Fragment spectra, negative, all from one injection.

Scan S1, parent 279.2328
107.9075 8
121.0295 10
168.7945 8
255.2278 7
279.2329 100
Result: Ion formula probably C18H31O2-. Another ion of the same compound would help confirm this. Observed at 18.6 min. Collision energy 30.

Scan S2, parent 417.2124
59.0137 100 C2H3O2-
86.3665 11
122.4673 12
132.4840 10
265.8027 10
353.1724 11
Result: Ion formula probably C20H33O9-. The spectrum may be mixed. Observed at 18.6 min. Collision energy 30.

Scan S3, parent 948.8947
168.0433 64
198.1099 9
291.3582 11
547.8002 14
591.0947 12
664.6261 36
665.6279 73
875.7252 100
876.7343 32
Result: Ion formula probably C60H118NO6-. A better scan would help confirm this. Observed at 18.6 min. Collision energy 30.

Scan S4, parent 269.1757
143.0718 55 C7H11O3- (loss of C8H14O)
167.1061 44
269.1773 100 precursor
Result: The ion is C15H25O4-. A better scan would help confirm this. The spectrum may be mixed. Observed at 18.6 min. Collision energy 30.

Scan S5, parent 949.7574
168.0426 64 C4H11NO4P-
283.2650 14 C18H35O2-
460.9634 8
664.6246 94 C42H82NO4-
665.6261 80
875.7181 100
876.7256 18
Result: Ion formula probably C52H106N2O10P-. The spectrum may be mixed. Observed at 18.6 min. Collision energy 30.

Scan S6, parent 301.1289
57.0342 24 C3H5O-
59.0139 100 C2H3O2-
73.0298 21 C3H5O2-
87.0088 23 C3H3O3-
119.8530 19
121.0295 51 C7H5O2- (loss of C7H16O5)
191.0837 20
211.0027 17
215.1152 18
301.1282 33 precursor
Result: Ion formula probably C14H21O7-. The spectrum may be mixed. Observed at 18.6 min. Collision energy 30.

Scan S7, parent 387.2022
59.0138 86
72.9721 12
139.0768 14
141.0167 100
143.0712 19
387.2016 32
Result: Not annotated. The spectrum may be mixed. Observed at 18.6 min. Collision energy 30.

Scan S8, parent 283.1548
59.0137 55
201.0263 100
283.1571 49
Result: Ion formula probably C15H23O5-. A better scan would help confirm this. The spectrum may be mixed. Observed at 18.6 min. Collision energy 30.

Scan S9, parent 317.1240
50.0572 14
57.0345 23 C3H5O-
59.0138 100 C2H3O2-
87.0086 28 C3H3O3-
95.0505 17 C6H7O-
99.0454 52 C5H7O2-
113.0606 23 C6H9O2-
206.0645 13
234.9758 15
257.1377 13
Result: Ion formula probably C14H21O8-. The spectrum may be mixed. Observed at 18.5 min. Collision energy 30.

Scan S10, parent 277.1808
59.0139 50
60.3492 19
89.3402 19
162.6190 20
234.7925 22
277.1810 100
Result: Ion formula probably C17H25O3-. A better scan would help confirm this. The spectrum may be mixed. Observed at 18.6 min. Collision energy 30.

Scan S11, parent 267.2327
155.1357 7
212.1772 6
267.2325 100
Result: The ion is C17H31O2-. A better scan would help confirm this. Observed at 18.6 min. Collision energy 30.

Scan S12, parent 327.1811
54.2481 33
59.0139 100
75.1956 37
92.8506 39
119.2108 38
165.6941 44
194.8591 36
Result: Ion formula probably C17H27O6-. A better scan would help confirm this. Some main peaks are unassigned, so the spectrum may be mixed. The spectrum may be mixed. Observed at 18.6 min. Collision energy 30.

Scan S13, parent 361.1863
59.0137 100 C2H3O2-
64.5202 19
125.3697 18
201.0394 20
223.4560 19
Result: The ion is C17H29O8-. A better scan would help confirm this. The spectrum may be mixed. Observed at 18.6 min. Collision energy 30.

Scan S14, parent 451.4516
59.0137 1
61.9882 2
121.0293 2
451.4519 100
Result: The ion is C30H59O2-. Observed at 18.6 min. Collision energy 30.

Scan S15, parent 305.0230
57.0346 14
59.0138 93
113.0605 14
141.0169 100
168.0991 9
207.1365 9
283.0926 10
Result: Likely salt cluster ion: C8H12O8Na3-. The spectrum may be mixed. Observed at 18.5 min. Collision energy 30.

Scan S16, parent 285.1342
53.9593 26
59.0139 89 C2H3O2-
87.0091 37 C3H3O3- (loss of C11H18O3)
121.0295 100 C7H5O2- (loss of C7H16O4)
267.1945 30
Result: Ion formula probably C14H21O6-. The spectrum may be mixed. Observed at 18.5 min. Collision energy 30.

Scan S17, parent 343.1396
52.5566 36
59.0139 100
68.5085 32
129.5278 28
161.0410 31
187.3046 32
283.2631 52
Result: The ion is C16H23O8-. A better scan would help confirm this. Some main peaks are unassigned, so the spectrum may be mixed. The spectrum may be mixed. Observed at 18.5 min. Collision energy 30.

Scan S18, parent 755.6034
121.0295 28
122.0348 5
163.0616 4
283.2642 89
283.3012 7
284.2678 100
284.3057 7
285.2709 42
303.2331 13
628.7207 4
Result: Ion formula probably C44H83O9-. A better scan would help confirm this. Some main peaks are unassigned, so the spectrum may be mixed. Observed at 18.5 min. Collision energy 30.

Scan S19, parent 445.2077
57.0347 25 C3H5O-
59.0139 100 C2H3O2-
87.0089 31 C3H3O3-
105.8761 27
156.1591 24
Result: The ion is C21H33O10-. A better scan would help confirm this. The spectrum may be mixed. Observed at 18.6 min. Collision energy 30.

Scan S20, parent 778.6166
82.5987 3
98.1545 4
106.6180 3
112.9855 100 C2F3O2-
120.1004 4
Result: Probably Cer 42:1;O3, C42H83NO4, as [M+CF3COO]-. Another ion of the same compound would help confirm this. Observed at 18.6 min. Collision energy 30.

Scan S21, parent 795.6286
85.0654 5 C5H9O-
100.9334 7
181.0509 5 C9H9O4-
220.0739 23 C12H12O4-•
235.0975 53 C13H15O4-
765.5821 100 C52H77O4- (loss of C2H6)
766.5839 16
780.6062 80 C53H80O4-•
781.6102 15
795.6291 94 precursor
Result: C54H83O4-; most likely C54H84O4 as [M-H]-. No structure assigned. Likely class: Prenol lipids. Observed at 18.6 min. Collision energy 30.
Chance of each structure for C54H84O4 [M-H]-: ubiquinol-9, COc1c(O)c(C)c(CC=C(C)CCC=C(C)CCC=C(C)CCC=C(C)CCC=C(C)CCC=C(C)CCC=C(C)CCC=C(C)CCC=C(C)C)c(O)c1OC, p=46% | something else, p=54%

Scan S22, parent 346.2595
50.9853 8
59.0138 100 C2H3O2-
65.4484 9
204.6720 8
Result: The ion is C18H36NO5-. A better scan would help confirm this. Observed at 18.5 min. Collision energy 30.

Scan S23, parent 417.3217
59.0138 100 C2H3O2-
60.9352 7
87.0089 13 C3H3O3-
97.0655 10 C6H9O-
99.0450 10 C5H7O2-
122.9190 7
Result: Ion formula probably C23H45O6-. The spectrum may be mixed. Observed at 18.5 min. Collision energy 30.

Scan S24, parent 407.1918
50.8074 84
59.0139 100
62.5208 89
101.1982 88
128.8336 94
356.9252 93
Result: Ion formula probably C18H31O10-. Some main peaks are unassigned, so the spectrum may be mixed. Observed at 18.5 min. Collision energy 30.

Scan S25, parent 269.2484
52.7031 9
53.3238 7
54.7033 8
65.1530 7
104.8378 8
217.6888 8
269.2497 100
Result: Ion formula probably C17H33O2-. Possibly formed in the source. The spectrum may be mixed. Observed at 18.6 min. Collision energy 30.

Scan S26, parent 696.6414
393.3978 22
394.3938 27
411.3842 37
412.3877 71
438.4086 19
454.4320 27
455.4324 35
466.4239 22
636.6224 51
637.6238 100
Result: Ion formula probably C43H84NO5-. What was isolated is the M+2 isotope of that ion. Observed at 18.6 min. Collision energy 30.

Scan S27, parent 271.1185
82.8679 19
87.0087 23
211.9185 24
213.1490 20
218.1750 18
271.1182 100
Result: Ion formula probably C13H19O6-. A better scan would help confirm this. The spectrum may be mixed. Observed at 18.6 min. Collision energy 30.

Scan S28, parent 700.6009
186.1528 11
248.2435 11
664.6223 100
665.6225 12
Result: The ion is C42H83ClNO4-. Another ion of the same compound would help confirm this. Observed at 18.6 min. Collision energy 30.

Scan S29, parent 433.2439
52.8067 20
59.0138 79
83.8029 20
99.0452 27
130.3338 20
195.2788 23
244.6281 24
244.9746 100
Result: Ion formula probably C21H37O9-. Another ion of the same compound would help confirm this. Some main peaks are unassigned, so the spectrum may be mixed. The spectrum may be mixed. Observed at 18.6 min. Collision energy 30.

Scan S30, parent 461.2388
59.0138 100 C2H3O2-
84.6086 15
99.0450 23 C5H7O2-
105.8263 14
123.2057 13
131.5014 16
164.4239 14
182.1135 13
Result: The ion is C22H37O10-. A better scan would help confirm this. The spectrum may be mixed. Observed at 18.5 min. Collision energy 30.

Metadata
Species: Caenorhabditis elegans
Instrument: Thermo Orbitrap ID-X Tribrid
Sample: genotype: osm-8(dr170) ptr-23(dr180) double mutant; medium: NGM plates with OP50, 51 mM NaCl; time: day 1 adult; material: whole worms (day 1 adults); method: negative mode lipidomics, C18; sample source: C.Elegans tissue
Project: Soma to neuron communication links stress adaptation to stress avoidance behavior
